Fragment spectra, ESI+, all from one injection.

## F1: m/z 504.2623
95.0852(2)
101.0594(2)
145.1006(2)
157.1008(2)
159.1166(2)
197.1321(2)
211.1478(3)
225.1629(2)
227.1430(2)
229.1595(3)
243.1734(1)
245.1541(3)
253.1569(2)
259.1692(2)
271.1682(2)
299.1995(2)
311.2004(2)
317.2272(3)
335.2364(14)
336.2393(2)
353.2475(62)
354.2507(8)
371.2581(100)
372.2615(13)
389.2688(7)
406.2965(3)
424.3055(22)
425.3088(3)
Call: Best ion formula, uncertain: C24H42NO8S+. RT 4.3 min.

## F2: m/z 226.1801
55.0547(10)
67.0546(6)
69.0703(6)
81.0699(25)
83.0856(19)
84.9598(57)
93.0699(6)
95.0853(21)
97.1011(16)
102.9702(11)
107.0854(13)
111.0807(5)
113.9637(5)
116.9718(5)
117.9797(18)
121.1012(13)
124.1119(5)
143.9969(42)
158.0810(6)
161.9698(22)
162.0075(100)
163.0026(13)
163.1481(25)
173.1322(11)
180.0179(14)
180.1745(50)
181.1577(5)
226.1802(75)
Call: Best ion formula, uncertain: C13H24NO2+. RT 4.4 min.

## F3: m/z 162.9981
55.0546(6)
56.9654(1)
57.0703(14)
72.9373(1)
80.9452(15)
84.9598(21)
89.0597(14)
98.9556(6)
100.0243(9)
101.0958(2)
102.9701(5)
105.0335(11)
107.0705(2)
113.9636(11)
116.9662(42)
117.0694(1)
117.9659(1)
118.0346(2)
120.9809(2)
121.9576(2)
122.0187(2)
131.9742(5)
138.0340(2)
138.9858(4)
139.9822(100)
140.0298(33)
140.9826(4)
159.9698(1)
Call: Likely inorganic or metal-containing ion. RT 4.2 min.

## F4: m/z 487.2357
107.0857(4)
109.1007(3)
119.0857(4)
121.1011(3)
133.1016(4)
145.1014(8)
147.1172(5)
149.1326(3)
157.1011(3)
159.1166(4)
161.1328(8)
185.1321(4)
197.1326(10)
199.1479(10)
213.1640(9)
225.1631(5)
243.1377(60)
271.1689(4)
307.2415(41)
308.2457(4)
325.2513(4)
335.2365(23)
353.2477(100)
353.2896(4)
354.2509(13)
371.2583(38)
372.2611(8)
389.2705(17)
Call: C24H39O8S+; most likely C24H38O8S as [M+H]+. No structure assigned. RT 4.1 min.

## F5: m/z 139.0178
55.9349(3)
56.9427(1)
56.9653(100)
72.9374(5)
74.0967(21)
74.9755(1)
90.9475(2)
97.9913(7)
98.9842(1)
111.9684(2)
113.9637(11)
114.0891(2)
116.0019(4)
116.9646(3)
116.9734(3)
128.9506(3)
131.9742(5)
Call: Likely inorganic or metal-containing ion. RT 4.3 min.

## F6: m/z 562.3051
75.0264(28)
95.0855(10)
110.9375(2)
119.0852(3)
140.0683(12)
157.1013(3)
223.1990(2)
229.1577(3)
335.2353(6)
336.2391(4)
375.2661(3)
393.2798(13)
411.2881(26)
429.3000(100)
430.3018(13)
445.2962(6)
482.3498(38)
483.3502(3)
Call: The ion is C27H48NO9S+. This scan alone may not settle the call. RT 4.4 min.

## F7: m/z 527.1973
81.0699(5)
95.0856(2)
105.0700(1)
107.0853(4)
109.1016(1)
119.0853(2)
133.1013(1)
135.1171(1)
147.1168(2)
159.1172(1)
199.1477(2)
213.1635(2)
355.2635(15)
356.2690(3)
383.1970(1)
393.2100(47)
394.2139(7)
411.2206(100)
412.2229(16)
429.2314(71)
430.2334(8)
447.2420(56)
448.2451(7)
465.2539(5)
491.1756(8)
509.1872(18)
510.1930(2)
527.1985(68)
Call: Neutral losses: H2O to 509.1872, SO3 to 447.2420. Ranked ion formulas (unconfirmed): C25H36ClN2O6S+, score 0.12. RT 4.3 min.

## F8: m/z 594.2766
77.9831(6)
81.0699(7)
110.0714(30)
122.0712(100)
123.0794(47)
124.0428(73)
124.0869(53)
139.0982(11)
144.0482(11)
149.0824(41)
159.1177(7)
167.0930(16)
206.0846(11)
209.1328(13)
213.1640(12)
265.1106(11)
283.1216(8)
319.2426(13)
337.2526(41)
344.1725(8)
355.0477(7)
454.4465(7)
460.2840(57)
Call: Low-mass fragments fit 149.0824 C7H9N4+, 124.0869 C6H10N3+, 122.0712 C6H8N3+, 110.0714 C5H8N3+, 81.0699 C6H9+. Commonly read as 110.0714 (histidine immonium), though other structures fit. RT 4.1 min.

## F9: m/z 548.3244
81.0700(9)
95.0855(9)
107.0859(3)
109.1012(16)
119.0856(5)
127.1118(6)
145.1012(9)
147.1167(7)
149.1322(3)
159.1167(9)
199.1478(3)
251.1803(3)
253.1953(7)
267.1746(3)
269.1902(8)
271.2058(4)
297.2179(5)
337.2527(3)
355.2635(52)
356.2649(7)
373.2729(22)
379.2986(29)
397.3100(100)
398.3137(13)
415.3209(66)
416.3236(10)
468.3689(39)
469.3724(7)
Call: Best ion formula, uncertain: C27H50NO8S+. RT 4.4 min.

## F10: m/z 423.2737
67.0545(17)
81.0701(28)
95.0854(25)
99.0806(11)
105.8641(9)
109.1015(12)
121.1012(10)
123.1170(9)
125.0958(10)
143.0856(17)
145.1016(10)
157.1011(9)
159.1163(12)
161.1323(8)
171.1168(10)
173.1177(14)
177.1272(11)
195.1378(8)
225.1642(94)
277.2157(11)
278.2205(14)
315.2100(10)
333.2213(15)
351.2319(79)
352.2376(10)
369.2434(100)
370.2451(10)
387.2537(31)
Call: Best ion formula, uncertain: C24H39O6+. Another ion of the same compound would help confirm this. RT 4.4 min.
Peak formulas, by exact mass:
  m/z 387.2537 C24H35O4+ (2 H2O lost)
  m/z 369.2434 C24H33O3+ (3 H2O lost)
  m/z 351.2319 C24H31O2+ (H8O4 lost)
  m/z 333.2213 C24H29O+ (H10O5 lost)
  m/z 277.2157 C18H29O2+
  m/z 225.1642 C17H21+
  m/z 195.1378 C12H19O2+
  m/z 177.1272 C12H17O+
  m/z 173.1177 C9H17O3+
  m/z 171.1168 C13H15+
  m/z 161.1323 C12H17+
  m/z 159.1163 C12H15+
  m/z 157.1011 C12H13+
  m/z 145.1016 C11H13+
  m/z 143.0856 C11H11+
  m/z 125.0958 C8H13O+
  m/z 123.1170 C9H15+
  m/z 121.1012 C9H13+
  m/z 109.1015 C8H13+
  m/z 99.0806 C6H11O+
  m/z 95.0854 C7H11+
  m/z 81.0701 C6H9+
  m/z 67.0545 C5H7+

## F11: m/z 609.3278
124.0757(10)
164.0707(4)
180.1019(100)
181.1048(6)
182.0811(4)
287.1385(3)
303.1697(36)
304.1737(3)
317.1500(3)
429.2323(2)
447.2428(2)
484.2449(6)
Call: C33H45N4O7+; most likely C33H44N4O7 as [M+H]+. No structure assigned. RT 4.3 min.
Ranked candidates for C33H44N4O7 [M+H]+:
  CCC1=C(C)C(Cc2[nH]c(Cc3[nH]c(CC4NC(=O)C(C)=C4CCO)c(C)c3CCC(=O)O)c(CCC(=O)O)c2C)NC1=O: 0.30
  CC=C1C(=O)NC(Cc2[nH]c(Cc3[nH]c(=CC4NC(=O)C(C)C4CC)c(=CO)c3CCC(=O)O)c(CCC(=O)O)c2C)C1C: 0.04
  CCC1C(=O)NC(Cc2[nH]c(Cc3[nH]c(C=C4NC(=O)C(C)C4CC)c(C)c3CCC(=O)O)c(CCC(=O)O)c2C)C1=CO: 0.04
  not listed: 0.62
Peak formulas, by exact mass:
  m/z 484.2449 C26H34N3O6+
  m/z 303.1697 C17H23N2O3+
  m/z 182.0811 C9H12NO3+
  m/z 180.1019 C10H14NO2+
  m/z 164.0707 C9H10NO2+
  m/z 124.0757 C7H10NO+

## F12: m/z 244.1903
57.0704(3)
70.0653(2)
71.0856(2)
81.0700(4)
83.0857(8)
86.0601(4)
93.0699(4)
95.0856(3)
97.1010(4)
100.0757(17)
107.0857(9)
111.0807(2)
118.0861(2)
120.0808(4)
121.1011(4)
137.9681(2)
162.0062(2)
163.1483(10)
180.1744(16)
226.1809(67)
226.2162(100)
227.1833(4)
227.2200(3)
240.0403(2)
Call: C13H26NO3+; most likely C13H25NO3 as [M+H]+. No structure assigned. RT 4.4 min.
Ranked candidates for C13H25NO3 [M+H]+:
  13-amino-13-oxotridecanoic acid, NC(=O)CCCCCCCCCCCC(=O)O (in silico): 0.09
  N-Undecanoylglycine, CCCCCCCCCCC(=O)NCC(=O)O: 0.05
  not listed: 0.86
Peak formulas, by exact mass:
  m/z 226.1809 C13H24NO2+ (H2O lost)
  m/z 180.1744 C12H22N+ (CH2O2 + H2O lost)
  m/z 163.1483 C12H19+ (CH7NO3 lost)
  m/z 121.1011 C9H13+
  m/z 107.0857 C8H11+
  m/z 100.0757 C5H10NO+
  m/z 97.1010 C7H13+
  m/z 83.0857 C6H11+
  m/z 81.0700 C6H9+

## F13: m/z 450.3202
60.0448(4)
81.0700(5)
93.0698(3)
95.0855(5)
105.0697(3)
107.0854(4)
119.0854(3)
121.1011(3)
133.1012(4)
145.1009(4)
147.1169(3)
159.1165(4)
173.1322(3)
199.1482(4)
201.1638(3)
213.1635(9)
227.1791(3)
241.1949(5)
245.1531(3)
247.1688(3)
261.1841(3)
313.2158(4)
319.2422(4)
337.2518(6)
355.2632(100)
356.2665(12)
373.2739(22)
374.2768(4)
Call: Best ion formula, uncertain: C26H44NO5+. RT 4.3 min.
Peak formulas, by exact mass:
  m/z 373.2739 C24H37O3+ (C2H7NO2 lost)
  m/z 355.2632 C24H35O2+ (C2H9NO3 lost)
  m/z 337.2518 C24H33O+
  m/z 241.1949 C18H25+
  m/z 213.1635 C16H21+
  m/z 159.1165 C12H15+
  m/z 145.1009 C11H13+
  m/z 133.1012 C10H13+
  m/z 95.0855 C7H11+
  m/z 81.0700 C6H9+

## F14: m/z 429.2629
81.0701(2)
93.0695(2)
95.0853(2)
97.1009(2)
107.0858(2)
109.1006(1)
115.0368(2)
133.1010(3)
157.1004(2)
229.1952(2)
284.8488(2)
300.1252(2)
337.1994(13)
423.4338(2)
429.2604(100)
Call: [M+Na]+ of C24H38O5; a weak lead is 3-Dehydrocholic acid, CC(CCC(=O)O)C1CCC2C3C(O)CC4CC(=O)CCC4(C)C3CC(O)C12C or something close to it. Another ion of the same compound would help confirm this. RT 4.2 min.
Peak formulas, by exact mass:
  m/z 429.2604 C24H38NaO5+ (precursor)
  m/z 337.1994 C17H30NaO5+ (C7H8 lost)
  m/z 229.1952 C17H25+
  m/z 157.1004 C12H13+
  m/z 133.1010 C10H13+
  m/z 115.0368 C3H8NaO3+
  m/z 109.1006 C8H13+
  m/z 107.0858 C8H11+
  m/z 97.1009 C7H13+
  m/z 95.0853 C7H11+
  m/z 93.0695 C7H9+
  m/z 81.0701 C6H9+

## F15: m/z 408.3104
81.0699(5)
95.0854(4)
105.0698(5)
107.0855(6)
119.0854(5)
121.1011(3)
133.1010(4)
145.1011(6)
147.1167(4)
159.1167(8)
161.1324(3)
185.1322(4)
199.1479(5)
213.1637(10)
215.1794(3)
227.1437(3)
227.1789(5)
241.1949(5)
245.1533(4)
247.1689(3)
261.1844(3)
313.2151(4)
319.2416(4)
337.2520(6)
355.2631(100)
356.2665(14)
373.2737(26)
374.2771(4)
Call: [M+NH4]+ of C24H38O4; a weak lead is 7alpha-hydroxy-3-oxo-5beta-cholan-24-oate, CC(CCC(=O)O)C1CCC2C3C(O)CC4CC(=O)CCC4(C)C3CCC12C or something close to it. RT 4.3 min.
Ranked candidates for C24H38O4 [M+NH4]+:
  Apocholic acid, CC(CCC(=O)O)C1CCC2=C3CCC4CC(O)CCC4(C)C3CC(O)C21C: 0.30
  7alpha-hydroxy-3-oxo-5beta-cholan-24-oate, CC(CCC(=O)O)C1CCC2C3C(O)CC4CC(=O)CCC4(C)C3CCC12C: 0.12
  not listed: 0.58
Peak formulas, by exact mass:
  m/z 373.2737 C24H37O3+ (H2O + NH3 lost)
  m/z 355.2631 C24H35O2+ (2 H2O + NH3 lost)
  m/z 337.2520 C24H33O+ (H9NO3 lost)
  m/z 319.2416 C24H31+ (H11NO4 lost)
  m/z 313.2151 C21H29O2+ (C3H13NO2 lost)
  m/z 213.1637 C16H21+
  m/z 199.1479 C15H19+
  m/z 159.1167 C12H15+
  m/z 145.1011 C11H13+
  m/z 133.1010 C10H13+
  m/z 119.0854 C9H11+
  m/z 107.0855 C8H11+
  m/z 105.0698 C8H9+
  m/z 95.0854 C7H11+
  m/z 81.0699 C6H9+

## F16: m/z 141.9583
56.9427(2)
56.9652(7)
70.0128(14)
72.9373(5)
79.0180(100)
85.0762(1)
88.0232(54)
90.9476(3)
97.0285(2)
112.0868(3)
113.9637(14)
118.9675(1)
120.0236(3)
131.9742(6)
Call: Likely inorganic or metal-containing ion. This scan alone may not settle the call. RT 4.3 min.

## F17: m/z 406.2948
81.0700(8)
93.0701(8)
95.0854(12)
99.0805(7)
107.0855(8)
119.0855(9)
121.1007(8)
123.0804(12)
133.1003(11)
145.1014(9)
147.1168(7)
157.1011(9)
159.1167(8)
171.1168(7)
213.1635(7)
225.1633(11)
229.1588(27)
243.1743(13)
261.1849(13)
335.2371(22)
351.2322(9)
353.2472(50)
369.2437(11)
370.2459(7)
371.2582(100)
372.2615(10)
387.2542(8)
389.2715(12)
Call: Tentatively 3,12-Diketocholanic acid, CC(CCC(=O)O)C1CCC2C3CCC4CC(=O)CCC4(C)C3CC(=O)C12C (C24H36O4, [M+NH4]+). This scan alone may not settle the call. RT 4.1 min.
Ranked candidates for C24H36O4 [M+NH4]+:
  3,12-Diketocholanic acid, CC(CCC(=O)O)C1CCC2C3CCC4CC(=O)CCC4(C)C3CC(=O)C12C: 0.53
  3beta-Hydroxy-19-oxochol-5-en-24-oic Acid, CC(CCC(=O)O)C1CCC2C3CC=C4CC(O)CCC4(C=O)C3CCC12C: 0.04
  CC(CCC(=O)O)C1CC(=O)C2=C3CCC4CC(O)CCC4(C)C3CCC21C: 0.04
  not listed: 0.39
Peak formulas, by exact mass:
  m/z 371.2582 C24H35O3+ (H2O + NH3 lost)
  m/z 353.2472 C24H33O2+ (2 H2O + NH3 lost)
  m/z 335.2371 C24H31O+ (H9NO3 lost)
  m/z 261.1849 C17H25O2+
  m/z 243.1743 C17H23O+
  m/z 229.1588 C16H21O+
  m/z 213.1635 C16H21+
  m/z 171.1168 C13H15+
  m/z 159.1167 C12H15+
  m/z 157.1011 C12H13+
  m/z 147.1168 C11H15+
  m/z 145.1014 C11H13+
  m/z 133.1003 C10H13+
  m/z 123.0804 C8H11O+
  m/z 121.1007 C9H13+
  m/z 119.0855 C9H11+
  m/z 107.0855 C8H11+
  m/z 99.0805 C6H11O+
  m/z 95.0854 C7H11+
  m/z 93.0701 C7H9+
  m/z 81.0700 C6H9+

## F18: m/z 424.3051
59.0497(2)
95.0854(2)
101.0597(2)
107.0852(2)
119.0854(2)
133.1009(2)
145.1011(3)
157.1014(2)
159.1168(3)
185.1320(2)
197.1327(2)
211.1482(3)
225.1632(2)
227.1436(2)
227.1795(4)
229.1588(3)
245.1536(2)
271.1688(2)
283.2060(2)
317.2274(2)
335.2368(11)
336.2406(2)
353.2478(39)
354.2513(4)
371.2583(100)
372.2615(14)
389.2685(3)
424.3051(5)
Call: Likely 3-Dehydrocholic acid, CC(CCC(=O)O)C1CCC2C3C(O)CC4CC(=O)CCC4(C)C3CC(O)C12C or a close isomer (C24H38O5, [M+NH4]+). RT 4.2 min.
Ranked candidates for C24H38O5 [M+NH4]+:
  3-Dehydrocholic acid, CC(CCC(=O)O)C1CCC2C3C(O)CC4CC(=O)CCC4(C)C3CC(O)C12C: 0.39
  not listed: 0.61
Peak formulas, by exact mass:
  m/z 424.3051 C24H42NO5+ (precursor)
  m/z 371.2583 C24H35O3+ (2 H2O + NH3 lost)
  m/z 353.2478 C24H33O2+ (H9NO3 lost)
  m/z 335.2368 C24H31O+ (H11NO4 lost)

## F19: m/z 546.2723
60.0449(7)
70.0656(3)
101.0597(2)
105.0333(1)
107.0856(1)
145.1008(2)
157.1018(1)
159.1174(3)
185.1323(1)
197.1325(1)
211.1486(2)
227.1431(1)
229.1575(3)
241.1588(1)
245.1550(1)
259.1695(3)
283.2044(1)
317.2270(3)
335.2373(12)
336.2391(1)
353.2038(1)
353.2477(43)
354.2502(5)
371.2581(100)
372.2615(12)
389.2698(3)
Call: Best ion formula, uncertain: C26H44NO9S+. RT 4.2 min.
Ranked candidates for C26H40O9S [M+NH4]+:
  CC(=O)OC1CC2C(C(OS(=O)(=O)O)CC3CC(=O)CCC32C)C2CCC(C(C)CCC(=O)O)C12C: 0.23
  CC(=O)OC1CC2CC(=O)CCC2(C)C2CC(OS(=O)(=O)O)C3(C)C(C(C)CCC(=O)O)CCC3C12: 0.19
  CC(=O)OC1CC2C(C(=O)CC3CC(OS(=O)(=O)O)CCC32C)C2CCC(C(C)CCC(=O)O)C12C: 0.04
  not listed: 0.54
Peak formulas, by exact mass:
  m/z 371.2581 C24H35O3+
  m/z 353.2477 C24H33O2+
  m/z 335.2373 C24H31O+

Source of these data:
Organism or sample type: Mus musculus
MS platform: Q Exactive
Preparation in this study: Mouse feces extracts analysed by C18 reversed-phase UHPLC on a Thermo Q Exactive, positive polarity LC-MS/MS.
This injection: material: feces; genotype: wild type; medium: high-fat diet
Title: SEED - Fpr1
